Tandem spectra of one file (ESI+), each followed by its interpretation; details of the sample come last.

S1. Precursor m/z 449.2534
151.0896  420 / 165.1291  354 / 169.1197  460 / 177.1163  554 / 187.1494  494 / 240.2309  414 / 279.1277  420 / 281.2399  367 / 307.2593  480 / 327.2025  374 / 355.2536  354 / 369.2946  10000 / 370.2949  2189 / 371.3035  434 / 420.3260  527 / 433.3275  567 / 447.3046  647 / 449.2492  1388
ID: Likely 2-[2-(2-tetradecoxyethoxy)ethoxy]ethyl hydrogen sulfate, CCCCCCCCCCCCCCOCCOCCOCCOS(=O)(=O)O or a close isomer (C20H42O7S, [M+Na]+). Class: Organic sulfuric acids and derivatives. (p = 0.75). Eluted at 6.8 min.
Chance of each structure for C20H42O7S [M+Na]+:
2-[2-(2-tetradecoxyethoxy)ethoxy]ethyl hydrogen sulfate, CCCCCCCCCCCCCCOCCOCCOCCOS(=O)(=O)O, p=0.75
not listed, p=0.25
Annotated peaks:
449.2492: C20H42NaO7S+ (precursor)
369.2946: C20H42NaO4+ (SO3 lost)
307.2593: C18H36NaO2+ (C2H6O5S lost)
279.1277: C12H23O5S+ (C8H19NaO2 lost)
187.1494: C14H19+
169.1197: C8H18NaO2+

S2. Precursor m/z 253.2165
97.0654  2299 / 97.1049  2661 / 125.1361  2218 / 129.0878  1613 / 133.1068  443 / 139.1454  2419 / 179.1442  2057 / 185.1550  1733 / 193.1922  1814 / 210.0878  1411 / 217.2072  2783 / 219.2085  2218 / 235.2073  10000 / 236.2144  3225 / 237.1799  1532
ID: C16H29O2+; most likely C16H28O2 as [M+H]+. No structure assigned. Eluted at 6.8 min.

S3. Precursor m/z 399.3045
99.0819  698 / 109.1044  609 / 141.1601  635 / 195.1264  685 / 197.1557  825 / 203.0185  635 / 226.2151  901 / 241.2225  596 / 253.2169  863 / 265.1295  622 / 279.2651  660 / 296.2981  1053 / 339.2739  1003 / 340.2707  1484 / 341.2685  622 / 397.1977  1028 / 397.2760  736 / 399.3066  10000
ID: Best ion formula, uncertain: C21H44NaO5+. This ion alone may not settle the call. Eluted at 6.8 min.

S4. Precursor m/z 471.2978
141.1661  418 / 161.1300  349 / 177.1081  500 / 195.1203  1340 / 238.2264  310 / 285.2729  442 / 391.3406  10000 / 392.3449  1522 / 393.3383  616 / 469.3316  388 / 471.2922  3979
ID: Best ion formula, uncertain: C22H47O8S+. This ion alone may not settle the call. (p = 0.72). Eluted at 6.9 min.
Annotated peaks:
391.3406: C22H47O5+ (SO3 lost)
195.1203: C12H19S+

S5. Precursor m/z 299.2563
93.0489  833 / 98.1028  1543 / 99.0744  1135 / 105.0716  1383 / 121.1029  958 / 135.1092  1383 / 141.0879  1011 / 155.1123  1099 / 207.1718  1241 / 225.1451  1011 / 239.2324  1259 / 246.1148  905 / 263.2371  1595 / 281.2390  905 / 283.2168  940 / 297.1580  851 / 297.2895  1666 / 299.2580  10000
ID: Ion formula C18H35O3+; adduct and structure open. A better scan would help confirm this. Some main peaks are unassigned, so the spectrum may be mixed. Eluted at 6.9 min.

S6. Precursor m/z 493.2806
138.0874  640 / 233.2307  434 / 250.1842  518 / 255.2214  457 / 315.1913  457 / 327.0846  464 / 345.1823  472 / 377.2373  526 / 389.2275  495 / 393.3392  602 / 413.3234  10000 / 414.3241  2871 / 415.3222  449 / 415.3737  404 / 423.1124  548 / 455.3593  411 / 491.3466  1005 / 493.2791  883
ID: [M+Na]+ of C22H46O8S; a weak lead is CCCCCCCCCCCCCCOCCOCCOCCOCCOS(=O)(=O)O or something close to it. Class: Organic sulfuric acids and derivatives. A better scan would help confirm this. (p = 0.70). Eluted at 6.9 min.
Chance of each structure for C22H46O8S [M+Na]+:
CCCCCCCCCCCCCCOCCOCCOCCOCCOS(=O)(=O)O, p=0.70
not listed, p=0.30
Annotated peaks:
493.2791: C22H46NaO8S+ (precursor)
413.3234: C22H46NaO5+ (SO3 lost)
377.2373: C19H37O5S+ (C3H9NaO3 lost)

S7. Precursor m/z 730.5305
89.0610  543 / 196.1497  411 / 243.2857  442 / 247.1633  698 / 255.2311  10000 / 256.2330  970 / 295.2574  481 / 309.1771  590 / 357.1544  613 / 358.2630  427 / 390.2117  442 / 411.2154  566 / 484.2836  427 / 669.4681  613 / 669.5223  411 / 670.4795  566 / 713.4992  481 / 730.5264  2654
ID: [M+NH4]+ of C36H72O13; a weak lead is CCCCCCCCCCCCCC(=O)OCCOCCOCCOCCOCCOCCOCCOCCOCCOCCOCCO or something close to it. Class: Fatty Acyls. A better scan would help confirm this. (p = 0.64). Eluted at 7.0 min.
Chance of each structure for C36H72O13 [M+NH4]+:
CCCCCCCCCCCCCC(=O)OCCOCCOCCOCCOCCOCCOCCOCCOCCOCCOCCO, p=0.64
not listed, p=0.36
Annotated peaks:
730.5264: C36H76NO13+ (precursor)
713.4992: C36H73O13+ (NH3 lost)
390.2117: C18H32NO8+
357.1544: C17H25O8+
255.2311: C16H31O2+

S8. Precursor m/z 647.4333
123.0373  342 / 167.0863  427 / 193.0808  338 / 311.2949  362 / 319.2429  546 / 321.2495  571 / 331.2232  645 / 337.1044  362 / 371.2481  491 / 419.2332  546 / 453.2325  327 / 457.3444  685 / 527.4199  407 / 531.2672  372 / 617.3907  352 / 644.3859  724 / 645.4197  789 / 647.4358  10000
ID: Best ion formula, uncertain: C32H64NaO11+. This ion alone may not settle the call. Eluted at 7.0 min.

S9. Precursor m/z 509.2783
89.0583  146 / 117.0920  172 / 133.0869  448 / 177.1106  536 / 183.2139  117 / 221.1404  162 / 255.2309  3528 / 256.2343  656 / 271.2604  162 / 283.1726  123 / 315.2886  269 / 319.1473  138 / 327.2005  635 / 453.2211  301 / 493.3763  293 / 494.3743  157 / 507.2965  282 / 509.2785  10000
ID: Best ion formula, uncertain: C29H43NaO4P+. This ion alone may not settle the call. Eluted at 7.0 min.

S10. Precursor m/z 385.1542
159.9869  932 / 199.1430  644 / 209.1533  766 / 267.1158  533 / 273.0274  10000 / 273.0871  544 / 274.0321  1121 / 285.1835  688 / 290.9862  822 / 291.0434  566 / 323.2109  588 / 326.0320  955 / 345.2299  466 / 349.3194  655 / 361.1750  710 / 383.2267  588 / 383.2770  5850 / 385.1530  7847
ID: Tentatively 2-Ethylhexyl diphenyl phosphate, CCCCC(CC)COP(=O)(Oc1ccccc1)Oc1ccccc1 (C20H27O4P, [M+Na]+). (p = 0.61). Eluted at 7.0 min.
Chance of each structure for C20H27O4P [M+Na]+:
2-Ethylhexyl diphenyl phosphate, CCCCC(CC)COP(=O)(Oc1ccccc1)Oc1ccccc1, p=0.61
not listed, p=0.39
Annotated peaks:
385.1530: C20H27NaO4P+ (precursor)
273.0274: C12H11NaO4P+ (C8H16 lost)

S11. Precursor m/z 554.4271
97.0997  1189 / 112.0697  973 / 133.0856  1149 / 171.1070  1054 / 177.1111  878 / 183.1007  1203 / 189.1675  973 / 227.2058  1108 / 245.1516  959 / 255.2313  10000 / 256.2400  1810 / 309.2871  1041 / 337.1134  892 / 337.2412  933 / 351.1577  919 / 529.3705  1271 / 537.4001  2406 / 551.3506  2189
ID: Mass differences fit NH3 to 537.4001. By mass alone: 97.0997 C7H13+. Formula candidates: C34H56N3O3+ 0.23. Eluted at 7.0 min.

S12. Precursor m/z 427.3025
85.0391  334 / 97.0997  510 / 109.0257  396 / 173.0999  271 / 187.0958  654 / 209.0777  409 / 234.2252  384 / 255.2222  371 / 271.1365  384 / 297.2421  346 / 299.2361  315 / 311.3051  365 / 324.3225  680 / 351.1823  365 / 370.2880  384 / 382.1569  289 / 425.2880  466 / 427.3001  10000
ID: By mass alone: 85.0391 C3H5N2O+. Eluted at 7.1 min.

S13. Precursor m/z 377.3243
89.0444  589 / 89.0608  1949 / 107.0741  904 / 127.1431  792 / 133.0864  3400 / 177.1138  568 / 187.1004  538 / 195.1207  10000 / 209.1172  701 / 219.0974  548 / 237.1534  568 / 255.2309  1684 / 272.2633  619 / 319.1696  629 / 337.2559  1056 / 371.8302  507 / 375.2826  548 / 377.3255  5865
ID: Ion formula C21H45O5+; adduct and structure open. A better scan would help confirm this. Eluted at 7.1 min.

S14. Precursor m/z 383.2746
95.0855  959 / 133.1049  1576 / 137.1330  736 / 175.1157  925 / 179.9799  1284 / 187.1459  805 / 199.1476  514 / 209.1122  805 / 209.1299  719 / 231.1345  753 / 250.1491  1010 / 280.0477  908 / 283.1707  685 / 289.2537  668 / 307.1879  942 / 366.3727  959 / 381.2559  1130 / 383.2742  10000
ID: By mass alone: 137.1330 C10H17+, 95.0855 C7H11+. Eluted at 7.1 min.

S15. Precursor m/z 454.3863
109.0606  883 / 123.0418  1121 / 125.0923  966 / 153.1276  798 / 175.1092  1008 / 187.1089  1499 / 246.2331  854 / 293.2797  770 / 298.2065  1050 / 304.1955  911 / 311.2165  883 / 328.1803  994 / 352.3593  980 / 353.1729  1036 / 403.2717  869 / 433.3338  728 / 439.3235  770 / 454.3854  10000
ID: Best ion formula, uncertain: C27H52NO4+. A better scan would help confirm this. Eluted at 7.1 min.

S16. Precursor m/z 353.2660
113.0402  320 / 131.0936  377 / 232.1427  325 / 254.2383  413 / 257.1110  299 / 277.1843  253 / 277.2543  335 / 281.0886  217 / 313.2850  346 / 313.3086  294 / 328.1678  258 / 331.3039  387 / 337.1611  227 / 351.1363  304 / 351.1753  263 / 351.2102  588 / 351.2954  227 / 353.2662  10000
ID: Ion formula C19H38NaO4+; adduct and structure open. This ion alone may not settle the call. Eluted at 7.1 min.

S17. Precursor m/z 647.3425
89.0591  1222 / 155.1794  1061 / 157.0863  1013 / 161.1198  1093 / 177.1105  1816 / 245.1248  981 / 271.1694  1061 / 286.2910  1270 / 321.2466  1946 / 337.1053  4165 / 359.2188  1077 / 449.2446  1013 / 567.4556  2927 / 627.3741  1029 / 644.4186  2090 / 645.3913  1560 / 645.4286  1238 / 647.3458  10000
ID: By mass alone: 155.1794 C11H23+, 89.0591 C4H9O2+. Commonly read as 89.0591 (polyethylene glycol unit), though other structures fit. Eluted at 7.2 min.

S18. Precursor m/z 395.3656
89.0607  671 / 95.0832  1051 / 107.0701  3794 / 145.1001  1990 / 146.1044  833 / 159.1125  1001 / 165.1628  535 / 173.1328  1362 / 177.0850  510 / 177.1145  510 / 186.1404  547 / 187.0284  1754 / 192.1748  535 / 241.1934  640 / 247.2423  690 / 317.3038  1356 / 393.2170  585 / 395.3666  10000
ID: Best ion formula, uncertain: C29H47+. A better scan would help confirm this. Eluted at 7.2 min.

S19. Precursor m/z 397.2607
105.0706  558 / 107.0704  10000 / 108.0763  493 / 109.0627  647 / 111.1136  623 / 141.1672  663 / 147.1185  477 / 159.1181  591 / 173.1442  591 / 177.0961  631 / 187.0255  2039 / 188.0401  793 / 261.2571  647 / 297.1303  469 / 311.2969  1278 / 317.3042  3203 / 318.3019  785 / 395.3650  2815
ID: Best ion formula, uncertain: C19H41O6S+. (p = 0.67). Eluted at 7.2 min.
Chance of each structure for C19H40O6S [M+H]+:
CCCCCCCCCCCC(CCS(=O)(=O)O)COCCOCCO, p=0.11
not listed, p=0.89
Annotated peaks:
317.3042: C19H41O3+ (SO3 lost)
187.0255: C4H11O6S+
107.0704: C4H11O3+
105.0706: C8H9+

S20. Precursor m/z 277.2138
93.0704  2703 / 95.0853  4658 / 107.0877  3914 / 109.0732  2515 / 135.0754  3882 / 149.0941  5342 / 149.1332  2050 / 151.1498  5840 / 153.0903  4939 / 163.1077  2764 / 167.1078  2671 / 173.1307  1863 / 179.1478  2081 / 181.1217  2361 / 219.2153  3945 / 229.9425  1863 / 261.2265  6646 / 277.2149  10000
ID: Best ion formula, uncertain: C18H29O2+. A better scan would help confirm this. Some main peaks are unassigned, so the spectrum may be mixed. Eluted at 7.2 min.

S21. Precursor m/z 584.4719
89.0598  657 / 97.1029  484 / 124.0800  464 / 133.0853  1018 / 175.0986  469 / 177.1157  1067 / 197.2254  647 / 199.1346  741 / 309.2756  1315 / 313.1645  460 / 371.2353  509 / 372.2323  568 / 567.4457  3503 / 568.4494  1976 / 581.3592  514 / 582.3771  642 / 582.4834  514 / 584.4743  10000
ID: Best ion formula, uncertain: C30H66NO9+. Eluted at 7.3 min.

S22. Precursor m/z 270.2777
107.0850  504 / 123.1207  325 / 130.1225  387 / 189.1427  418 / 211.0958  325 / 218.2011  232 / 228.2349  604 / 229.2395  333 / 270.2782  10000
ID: Best ion formula, uncertain: C17H36NO+. Eluted at 7.3 min.

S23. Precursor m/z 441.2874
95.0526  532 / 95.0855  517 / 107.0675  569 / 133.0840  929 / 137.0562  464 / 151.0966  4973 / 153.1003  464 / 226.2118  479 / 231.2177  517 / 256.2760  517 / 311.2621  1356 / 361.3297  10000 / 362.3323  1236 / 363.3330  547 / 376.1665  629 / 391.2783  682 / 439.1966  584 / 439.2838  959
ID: C21H45O7S+; most likely C21H44O7S as [M+H]+. No structure assigned. A better scan would help confirm this. (p = 0.70). Eluted at 7.4 min.
Chance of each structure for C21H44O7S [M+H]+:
2-[2-(2-pentadecoxyethoxy)ethoxy]ethyl hydrogen sulfate, CCCCCCCCCCCCCCCOCCOCCOCCOS(=O)(=O)O, p=0.24
not listed, p=0.76
Annotated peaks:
361.3297: C21H45O4+ (SO3 lost)
151.0966: C6H15O4+
95.0855: C7H11+

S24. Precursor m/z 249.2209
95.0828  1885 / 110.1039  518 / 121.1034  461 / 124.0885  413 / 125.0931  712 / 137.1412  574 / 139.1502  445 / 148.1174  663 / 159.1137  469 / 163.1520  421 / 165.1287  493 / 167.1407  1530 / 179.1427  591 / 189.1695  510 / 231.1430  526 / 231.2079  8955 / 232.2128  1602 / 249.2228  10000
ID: C17H29O+; most likely C17H28O as [M+H]+. No structure assigned. Eluted at 7.4 min.

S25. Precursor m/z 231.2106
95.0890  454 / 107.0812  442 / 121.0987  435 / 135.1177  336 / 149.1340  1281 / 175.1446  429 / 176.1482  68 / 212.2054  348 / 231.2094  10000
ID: Ion formula C17H27+; adduct and structure open. A better scan would help confirm this. Eluted at 7.4 min.

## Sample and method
Organism or sample type: Homo sapiens
Instrument: maXis
Study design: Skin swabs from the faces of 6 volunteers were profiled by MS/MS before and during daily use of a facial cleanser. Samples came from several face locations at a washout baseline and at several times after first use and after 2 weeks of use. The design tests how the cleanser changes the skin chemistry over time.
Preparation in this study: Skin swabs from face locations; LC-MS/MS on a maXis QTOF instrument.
Sample metadata: time: day 1, 8 hours after first use; treatment: Colgate facial cleanser; material: facial skin swab
Study: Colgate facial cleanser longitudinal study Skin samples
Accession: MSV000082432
